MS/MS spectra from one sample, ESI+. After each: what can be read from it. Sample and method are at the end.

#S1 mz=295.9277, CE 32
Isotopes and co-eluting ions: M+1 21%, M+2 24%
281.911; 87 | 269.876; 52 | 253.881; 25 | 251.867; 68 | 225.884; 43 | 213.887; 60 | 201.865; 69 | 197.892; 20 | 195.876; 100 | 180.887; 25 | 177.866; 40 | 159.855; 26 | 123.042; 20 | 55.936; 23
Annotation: Reads as inorganic or metal-containing ion. Confidence 0.80. Observed at 520 s.

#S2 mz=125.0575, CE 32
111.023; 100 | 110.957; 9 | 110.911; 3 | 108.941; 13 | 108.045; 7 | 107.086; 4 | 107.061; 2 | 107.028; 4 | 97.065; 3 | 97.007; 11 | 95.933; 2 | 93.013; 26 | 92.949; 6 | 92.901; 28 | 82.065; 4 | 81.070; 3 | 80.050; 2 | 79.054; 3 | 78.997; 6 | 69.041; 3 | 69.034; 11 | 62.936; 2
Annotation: By mass alone: 69.034 C4H5O+. No formula scored well. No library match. The spectrum may be mixed. Observed at 522 s.

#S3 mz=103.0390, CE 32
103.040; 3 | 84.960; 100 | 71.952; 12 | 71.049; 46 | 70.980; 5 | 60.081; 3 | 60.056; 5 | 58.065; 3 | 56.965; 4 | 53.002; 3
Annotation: Likely formula C4H6O3 ([M+H]+, ion C4H7O3+). Much of the strong signal is not assigned to this ion. The spectrum may be mixed. Observed at 527 s.

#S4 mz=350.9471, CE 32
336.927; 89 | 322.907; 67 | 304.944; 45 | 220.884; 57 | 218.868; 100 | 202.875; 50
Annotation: Reads as inorganic or metal-containing ion. Confidence 0.80. The spectrum may be mixed. Observed at 528 s.

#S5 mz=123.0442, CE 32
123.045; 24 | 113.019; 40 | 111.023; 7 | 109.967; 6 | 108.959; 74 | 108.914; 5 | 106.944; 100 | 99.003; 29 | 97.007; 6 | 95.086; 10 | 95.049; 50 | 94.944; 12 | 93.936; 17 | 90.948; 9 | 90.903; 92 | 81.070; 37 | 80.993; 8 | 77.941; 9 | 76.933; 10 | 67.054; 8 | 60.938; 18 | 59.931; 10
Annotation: Best ion formula, uncertain: C7H7O2+. The call may need more than this one scan. Much of the strong signal is not assigned to this ion. The spectrum may be mixed. Observed at 535 s.

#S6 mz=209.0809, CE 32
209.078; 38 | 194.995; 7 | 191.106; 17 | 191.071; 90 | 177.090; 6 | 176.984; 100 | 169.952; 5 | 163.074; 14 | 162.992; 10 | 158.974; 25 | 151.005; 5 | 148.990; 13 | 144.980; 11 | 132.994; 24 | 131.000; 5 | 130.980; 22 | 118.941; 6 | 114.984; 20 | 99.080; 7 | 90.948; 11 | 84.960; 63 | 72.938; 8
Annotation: The ion is C11H13O4+. A better scan would help confirm this. Much of the strong signal is not assigned to this ion. The spectrum may be mixed. Observed at 536 s.

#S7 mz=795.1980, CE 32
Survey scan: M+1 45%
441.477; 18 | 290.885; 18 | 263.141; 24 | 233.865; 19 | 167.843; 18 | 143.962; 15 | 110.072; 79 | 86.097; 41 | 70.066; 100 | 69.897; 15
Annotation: By mass alone: 110.072 C5H8N3+, 70.066 C4H8N+. No formula scored well. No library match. Observed at 539 s.

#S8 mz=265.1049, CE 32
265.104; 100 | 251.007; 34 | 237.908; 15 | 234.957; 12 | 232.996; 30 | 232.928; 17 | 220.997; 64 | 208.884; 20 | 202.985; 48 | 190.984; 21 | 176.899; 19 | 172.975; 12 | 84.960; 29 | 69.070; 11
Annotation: Best ion formula, uncertain: C12H18NaO5+. Another ion of the same compound would help confirm this. Much of the strong signal is not assigned to this ion. The spectrum may be mixed. Observed at 540 s.

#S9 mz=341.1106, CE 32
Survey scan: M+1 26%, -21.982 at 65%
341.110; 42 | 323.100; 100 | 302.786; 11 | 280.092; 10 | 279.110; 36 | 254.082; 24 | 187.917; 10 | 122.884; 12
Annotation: Neutral losses: H2O to 323.100. Candidate ion formulas, none certain: C16H18N2NaO5+, score 0.88. If right, neutral C16H18N2O5, [M+Na]+. If C16H18N2NaO5+: fragment formulas: 323.100 C16H16N2NaO4+, 279.110 C15H16N2NaO2+, 254.082 C15H12NO3+. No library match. Observed at 542 s.

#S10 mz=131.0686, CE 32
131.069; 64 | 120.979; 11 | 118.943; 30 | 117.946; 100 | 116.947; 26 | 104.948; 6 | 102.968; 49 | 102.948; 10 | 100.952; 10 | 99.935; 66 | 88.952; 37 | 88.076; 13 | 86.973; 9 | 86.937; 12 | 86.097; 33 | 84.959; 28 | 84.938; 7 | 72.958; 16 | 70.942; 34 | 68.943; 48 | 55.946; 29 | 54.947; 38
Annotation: No formula scored well. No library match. The spectrum may be mixed. Observed at 542 s.

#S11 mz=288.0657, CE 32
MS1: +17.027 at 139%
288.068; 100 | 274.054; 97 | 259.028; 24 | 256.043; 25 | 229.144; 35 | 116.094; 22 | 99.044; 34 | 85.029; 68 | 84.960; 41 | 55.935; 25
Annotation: By mass alone: 99.044 C5H7O2+, 85.029 C4H5O2+. No formula scored well. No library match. Observed at 547 s.

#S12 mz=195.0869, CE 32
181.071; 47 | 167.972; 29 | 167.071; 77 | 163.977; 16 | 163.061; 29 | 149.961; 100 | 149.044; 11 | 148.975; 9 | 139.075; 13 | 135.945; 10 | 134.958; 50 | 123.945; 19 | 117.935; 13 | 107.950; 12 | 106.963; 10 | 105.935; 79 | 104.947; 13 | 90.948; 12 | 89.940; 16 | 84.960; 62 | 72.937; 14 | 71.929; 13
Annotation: Best ion formula, uncertain: C7H15O6+. May be an in-source fragment. Much of the strong signal is not assigned to this ion. The spectrum may be mixed. Observed at 550 s.

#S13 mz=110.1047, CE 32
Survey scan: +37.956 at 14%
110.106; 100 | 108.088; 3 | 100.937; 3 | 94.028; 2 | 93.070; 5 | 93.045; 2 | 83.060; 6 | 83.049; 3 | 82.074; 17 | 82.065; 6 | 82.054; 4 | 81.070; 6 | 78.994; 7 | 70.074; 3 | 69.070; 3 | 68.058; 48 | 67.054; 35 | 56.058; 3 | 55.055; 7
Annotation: Neutral losses: C2H4 to 82.074, C3H6 to 68.058. No formula scored well. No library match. Observed at 554 s.

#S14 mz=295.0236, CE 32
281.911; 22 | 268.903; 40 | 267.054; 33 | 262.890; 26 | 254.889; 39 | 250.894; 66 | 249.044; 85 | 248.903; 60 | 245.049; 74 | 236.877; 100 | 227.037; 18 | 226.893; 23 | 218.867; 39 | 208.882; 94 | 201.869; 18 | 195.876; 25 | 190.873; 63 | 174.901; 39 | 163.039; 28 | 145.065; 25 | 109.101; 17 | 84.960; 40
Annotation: Reads as inorganic or metal-containing ion. Confidence 0.65. The spectrum may be mixed. Observed at 559 s.

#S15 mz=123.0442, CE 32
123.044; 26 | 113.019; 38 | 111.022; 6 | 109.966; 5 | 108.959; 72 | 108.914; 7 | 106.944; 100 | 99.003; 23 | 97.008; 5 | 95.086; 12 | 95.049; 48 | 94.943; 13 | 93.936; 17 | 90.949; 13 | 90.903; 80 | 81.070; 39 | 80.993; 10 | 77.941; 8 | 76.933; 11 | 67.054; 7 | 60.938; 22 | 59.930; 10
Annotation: Best ion formula, uncertain: C7H7O2+. May be an in-source fragment. Much of the strong signal is not assigned to this ion. The spectrum may be mixed. Observed at 559 s.

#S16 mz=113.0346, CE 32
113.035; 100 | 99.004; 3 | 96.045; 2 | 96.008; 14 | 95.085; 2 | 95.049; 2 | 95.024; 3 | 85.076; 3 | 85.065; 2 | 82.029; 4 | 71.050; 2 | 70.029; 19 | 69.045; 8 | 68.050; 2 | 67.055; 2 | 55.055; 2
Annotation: [M+H]+ of C4H4N2O2; best candidate, uncertain: Uracil, O=c1cc[nH]c(=O)[nH]1. Confidence 0.65. The spectrum may be mixed. Observed at 567 s.
Structure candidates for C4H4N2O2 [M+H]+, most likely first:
Uracil, O=c1cc[nH]c(=O)[nH]1 65%
something else 35%
Assigned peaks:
113.035 = precursor
96.008 = C4H2NO2+ (NH3 lost)
95.024 = C4H3N2O+ (H2O lost)
70.029 = C3H4NO+ (HNCO lost)
69.045 = C3H5N2+ (CO2 lost)

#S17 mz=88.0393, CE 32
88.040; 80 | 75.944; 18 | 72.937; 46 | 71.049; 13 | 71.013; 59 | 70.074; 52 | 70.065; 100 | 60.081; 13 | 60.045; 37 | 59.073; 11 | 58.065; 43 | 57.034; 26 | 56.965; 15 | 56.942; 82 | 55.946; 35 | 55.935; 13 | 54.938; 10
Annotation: Likely formula C3H5NO2 ([M+H]+, ion C3H6NO2+). The spectrum may be mixed. Observed at 571 s.

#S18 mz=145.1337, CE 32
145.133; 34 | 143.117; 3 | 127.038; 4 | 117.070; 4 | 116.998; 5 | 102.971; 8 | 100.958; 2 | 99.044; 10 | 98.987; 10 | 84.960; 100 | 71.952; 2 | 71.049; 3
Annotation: Best ion formula, uncertain: C7H17N2O+. Much of the strong signal is not assigned to this ion. The spectrum may be mixed. Observed at 571 s.

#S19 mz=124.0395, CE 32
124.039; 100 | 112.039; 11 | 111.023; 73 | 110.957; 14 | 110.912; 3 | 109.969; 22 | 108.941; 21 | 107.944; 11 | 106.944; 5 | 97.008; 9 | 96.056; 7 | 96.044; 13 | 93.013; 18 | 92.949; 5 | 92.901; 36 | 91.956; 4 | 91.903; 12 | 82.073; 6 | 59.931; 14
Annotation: Best ion formula, uncertain: C6H6NO2+. The call may need more than this one scan. Much of the strong signal is not assigned to this ion. The spectrum may be mixed. Observed at 571 s.

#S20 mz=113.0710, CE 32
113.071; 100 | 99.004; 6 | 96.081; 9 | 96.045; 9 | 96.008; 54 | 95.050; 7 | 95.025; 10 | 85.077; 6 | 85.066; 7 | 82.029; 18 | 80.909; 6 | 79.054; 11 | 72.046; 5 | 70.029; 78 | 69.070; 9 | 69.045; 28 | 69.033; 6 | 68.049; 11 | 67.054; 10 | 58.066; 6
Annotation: Likely formula C5H8N2O ([M+H]+, ion C5H9N2O+). Confidence 0.73. The spectrum may be mixed. Observed at 571 s.
Assigned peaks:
113.071 = precursor
96.045 = C5H6NO+ (NH3 lost)
85.077 = C4H9N2+ (CO lost)
82.029 = C4H4NO+ (CH5N lost)
70.029 = C3H4NO+ (C2H5N lost)
69.045 = C3H5N2+ (C2H4O lost)
69.033 = C4H5O+ (CH4N2 lost)
68.049 = C4H6N+ (CH3NO lost)

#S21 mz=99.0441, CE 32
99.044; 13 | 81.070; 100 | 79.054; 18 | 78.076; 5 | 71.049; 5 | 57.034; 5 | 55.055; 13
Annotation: Best ion formula, uncertain: C5H7O2+. The call may need more than this one scan. The spectrum may be mixed. Observed at 573 s.

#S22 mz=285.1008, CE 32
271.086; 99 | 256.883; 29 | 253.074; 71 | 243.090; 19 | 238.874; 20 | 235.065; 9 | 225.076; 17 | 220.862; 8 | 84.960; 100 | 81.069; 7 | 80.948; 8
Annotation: Neutral losses: CH4O to 253.074. No formula scored well. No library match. The spectrum may be mixed. Observed at 580 s.

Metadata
Sample origin: Homo sapiens
Acquired on: Thermo Q Exactive HF-X Orbitrap
Preparation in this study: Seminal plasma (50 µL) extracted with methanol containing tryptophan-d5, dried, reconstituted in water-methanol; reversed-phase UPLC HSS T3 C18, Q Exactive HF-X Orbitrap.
Material: NIST SRM 1950 blood plasma
Run type: standard
Run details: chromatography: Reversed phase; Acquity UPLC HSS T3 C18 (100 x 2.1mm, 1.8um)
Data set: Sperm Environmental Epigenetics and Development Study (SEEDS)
